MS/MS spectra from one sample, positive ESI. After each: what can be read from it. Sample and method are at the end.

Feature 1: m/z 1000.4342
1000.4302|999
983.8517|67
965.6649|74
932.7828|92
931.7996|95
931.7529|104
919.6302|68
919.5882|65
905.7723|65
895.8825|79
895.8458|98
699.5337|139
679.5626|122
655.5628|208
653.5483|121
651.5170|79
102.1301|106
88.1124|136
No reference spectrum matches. Formula: undetermined. Fragments with one fitting formula: 88.1124 C5H14N+. RT = 628 s

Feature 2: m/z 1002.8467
1002.8458|999 <C65H112NO6+ (precursor)>
985.6522|39
942.6699|13
921.6093|17
917.7279|19
917.7039|8
917.6807|44
901.6743|29
900.7167|21 <C59H96O6+•>
824.6519|20
798.6787|12 <C54H88NO3+>
623.4866|7
599.5171|31 <C43H67O+>
597.4979|24
125.1054|11
102.1284|139
100.1123|20
88.1116|13
Ion formula probably C65H112NO6+. Class: Glycerolipids. (p = 0.73). RT = 590 s

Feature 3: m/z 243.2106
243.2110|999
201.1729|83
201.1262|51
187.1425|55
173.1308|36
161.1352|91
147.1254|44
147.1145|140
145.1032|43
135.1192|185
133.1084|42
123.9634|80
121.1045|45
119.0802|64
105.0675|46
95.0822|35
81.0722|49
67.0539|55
Ion formula probably C18H27+. A better scan would help confirm this. RT = 631 s

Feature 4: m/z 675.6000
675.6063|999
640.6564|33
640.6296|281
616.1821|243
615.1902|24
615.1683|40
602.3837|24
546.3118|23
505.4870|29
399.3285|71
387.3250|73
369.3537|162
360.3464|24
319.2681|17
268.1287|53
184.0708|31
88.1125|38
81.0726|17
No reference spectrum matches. Formula: undetermined. Fragments with one fitting formula: 88.1125 C5H14N+. RT = 647 s

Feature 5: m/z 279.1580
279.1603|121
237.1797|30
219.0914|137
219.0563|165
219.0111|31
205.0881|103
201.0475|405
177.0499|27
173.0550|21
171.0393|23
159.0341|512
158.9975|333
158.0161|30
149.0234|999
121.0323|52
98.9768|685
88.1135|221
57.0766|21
Likely calcium adduct ion: CaC10H27N2O4+. (p = 0.73). RT = 649 s

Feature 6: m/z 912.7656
912.7713|999 <C57H102NO7+ (precursor)>
895.7355|151 <C57H99O7+ loss of NH3>
877.7362|13
625.5188|55 <C41H69O4+>
615.5026|14
613.4765|31
603.5333|356 <C39H71O4+>
601.5182|296 <C39H69O4+>
599.5034|30 <C39H67O4+>
597.4876|8
591.5051|9
577.5172|85 <C37H69O4+>
575.5024|28 <C37H67O4+>
523.4732|7
339.2884|13
88.1135|56
Ion formula probably C57H102NO7+. RT = 589 s

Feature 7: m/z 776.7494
776.7474|999 <C50H98NO4+ (precursor)>
759.7539|73
758.7392|996 <C50H96NO3+ loss of H2O>
741.6359|68
716.4485|114
616.1920|81
616.1685|194
575.5026|429
563.5062|100 <C36H67O4+>
549.4951|80
520.5182|63
519.4327|89
517.4227|57
503.4120|196
502.4995|180 <C34H64NO+>
479.4451|58 <C31H59O3+>
264.2678|184 <C18H34N+>
88.1123|71 <C5H14N+>
Probably Cer 50:2;O3, C50H97NO4, as [M+H]+. (p = 0.76). RT = 576 s

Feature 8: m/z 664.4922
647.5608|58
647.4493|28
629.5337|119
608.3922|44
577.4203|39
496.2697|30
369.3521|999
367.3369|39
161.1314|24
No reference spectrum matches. Tentative formulas, best first: C35H71NO8P+ 0.29. RT = 641 s

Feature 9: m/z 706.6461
706.6470|999 <C48H84NO2+ (precursor)>
689.7139|72
689.6187|90
689.5872|65
426.4095|77 <C30H52N+>
409.3834|635 <C30H49+>
369.3501|69 <C27H45+>
353.3183|64
327.3100|91
298.2696|132
285.2626|60
271.2398|62
259.2404|179
217.1950|95 <C16H25+>
203.1763|79
189.1638|95 <C14H21+>
163.1472|105
149.1331|84 <C11H17+>
C48H84NO2+; most likely C48H80O2 as [M+NH4]+. No structure assigned. A better scan would help confirm this. (p = 0.73). RT = 593 s.
Possible structures for C48H80O2 [M+NH4]+ (probability): CCCCCC=CCC=CCCCCCCCCCC(=O)OC1CCC2(C)C(=CCC3C2CCC2(C)C(C(C)C=CC(C)C(C)C)CCC32)C1: 0.33 | C=C(C)C1CCC2(C)CCC3(C)C(CCC4C5(C)CCC(OC(=O)CCCCCCCC=CCC=CCCCCC)C(C)(C)C5CCC43C)C12: 0.05 | SE 28:1/20:3, CCCCCC=CCC=CCC=CCCCCCCC(=O)OC1CCC2(C)C(=CCC3C2CCC2(C)C(C(C)CCC(C)C(C)C)CCC32)C1: 0.03 | other: 0.59

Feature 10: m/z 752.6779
752.6754|999 <C46H90NO6+ (precursor)>
734.7356|22
591.5377|19 <C38H71O4+ loss of C8H19NO2>
577.5194|83 <C37H69O4+ loss of C9H21NO2>
563.5034|46 <C36H67O4+ loss of C10H23NO2>
551.5120|20
537.4913|54 <C34H65O4+>
535.4679|42
523.4708|28 <C33H63O4+>
507.4417|42 <C32H59O4+>
495.4404|105 <C31H59O4+>
493.4276|69 <C31H57O4+>
481.4261|36 <C30H57O4+>
479.4136|157
467.4132|28 <C29H55O4+>
465.3933|29 <C29H53O4+>
453.3951|95 <C28H53O4+>
88.1122|19
Ion formula C46H90NO6+; adduct and structure open. Class: Glycerolipids. (p = 1.00). RT = 581 s

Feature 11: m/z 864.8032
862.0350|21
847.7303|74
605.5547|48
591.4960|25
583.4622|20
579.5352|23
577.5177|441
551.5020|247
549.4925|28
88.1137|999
Ion formula C54H106NO6+; adduct and structure open. A better scan would help confirm this. RT = 604 s

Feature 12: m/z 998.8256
998.8162|999 <C65H108NO6+ (precursor)>
981.7921|42 <C65H105O6+ loss of NH3>
929.7710|6
911.8538|11
893.8555|24
725.5399|18 <C48H71NO4+•>
699.5452|13 <C43H73NO6+•>
697.5109|7
677.5544|20
675.5229|8
655.5752|5
653.5488|113 <C43H73O4+>
651.5352|38 <C43H71O4+>
649.5229|5
625.5084|7
623.5026|16 <C41H67O4+>
116.1434|5
88.1135|16
Ion formula probably C65H108NO6+. RT = 616 s

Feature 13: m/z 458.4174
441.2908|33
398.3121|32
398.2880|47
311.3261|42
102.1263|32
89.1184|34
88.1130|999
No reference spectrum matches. Tentative formulas, best first: C27H56NO4+ 0.30. Fragments with one fitting formula: 88.1130 C5H14N+. RT = 588 s

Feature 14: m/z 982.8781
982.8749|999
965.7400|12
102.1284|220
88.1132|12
Ion formula probably C63H116NO6+. A better scan would help confirm this. (p = 0.80). RT = 618 s

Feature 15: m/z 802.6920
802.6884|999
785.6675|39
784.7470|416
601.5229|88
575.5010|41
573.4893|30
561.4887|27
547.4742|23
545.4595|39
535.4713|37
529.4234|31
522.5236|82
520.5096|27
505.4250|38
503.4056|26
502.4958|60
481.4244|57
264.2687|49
Ion formula probably C50H92NO6+. RT = 578 s

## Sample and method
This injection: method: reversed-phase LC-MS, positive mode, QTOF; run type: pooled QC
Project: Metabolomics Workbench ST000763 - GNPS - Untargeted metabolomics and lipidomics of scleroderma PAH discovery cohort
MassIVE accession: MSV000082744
